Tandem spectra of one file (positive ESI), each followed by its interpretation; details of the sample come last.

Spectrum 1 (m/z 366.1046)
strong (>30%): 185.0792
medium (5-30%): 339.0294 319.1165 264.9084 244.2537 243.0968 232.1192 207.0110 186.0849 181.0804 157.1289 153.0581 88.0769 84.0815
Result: Low-mass fragments fit 84.0815 C5H10N+. No formula scored well. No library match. Elutes at 114 s.

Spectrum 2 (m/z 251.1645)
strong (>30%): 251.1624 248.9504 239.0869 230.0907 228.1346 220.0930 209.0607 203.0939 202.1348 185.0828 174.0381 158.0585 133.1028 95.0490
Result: Ion formula probably C15H23O3+. Elutes at 133 s.

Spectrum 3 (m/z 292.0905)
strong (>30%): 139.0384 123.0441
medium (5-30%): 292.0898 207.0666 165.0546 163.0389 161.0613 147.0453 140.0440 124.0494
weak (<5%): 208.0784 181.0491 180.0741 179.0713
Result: Ion formula probably C15H15O6+. The selected precursor is its M+1 isotope peak. (p = 0.68). Elutes at 97 s.

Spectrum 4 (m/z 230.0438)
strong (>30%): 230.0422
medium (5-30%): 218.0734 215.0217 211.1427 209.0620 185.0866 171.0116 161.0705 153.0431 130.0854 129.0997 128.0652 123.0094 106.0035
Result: Ion formula probably C10H9NNaO4+. Another ion of the same compound would help confirm this. Elutes at 41 s.

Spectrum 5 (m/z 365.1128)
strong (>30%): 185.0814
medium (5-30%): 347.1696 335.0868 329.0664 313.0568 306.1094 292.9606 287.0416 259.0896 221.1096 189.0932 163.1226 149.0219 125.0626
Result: Ion formula probably C20H17N2O5+. Elutes at 112 s.

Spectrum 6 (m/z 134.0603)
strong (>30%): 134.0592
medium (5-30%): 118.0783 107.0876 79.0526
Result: Ion formula probably C8H8NO+. Elutes at 136 s.

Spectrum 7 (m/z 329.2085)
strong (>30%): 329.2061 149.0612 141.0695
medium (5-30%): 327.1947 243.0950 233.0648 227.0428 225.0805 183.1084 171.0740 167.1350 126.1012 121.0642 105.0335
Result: No formula scored well. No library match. Elutes at 143 s.

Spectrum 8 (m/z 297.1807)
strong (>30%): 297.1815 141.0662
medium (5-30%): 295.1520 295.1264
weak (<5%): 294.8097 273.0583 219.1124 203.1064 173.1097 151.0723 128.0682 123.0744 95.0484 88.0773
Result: Ion formula probably C15H25N2O4+. (p = 0.67). Elutes at 136 s.
Peak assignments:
95.0484 C6H7O+
141.0662 C6H9N2O2+
203.1064 C13H15O2+
219.1124 C12H15N2O2+
297.1815 precursor

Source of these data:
Source: Homo sapiens
Instrument: maXis
Material: feces
Study: Danone fermentation study
Accession: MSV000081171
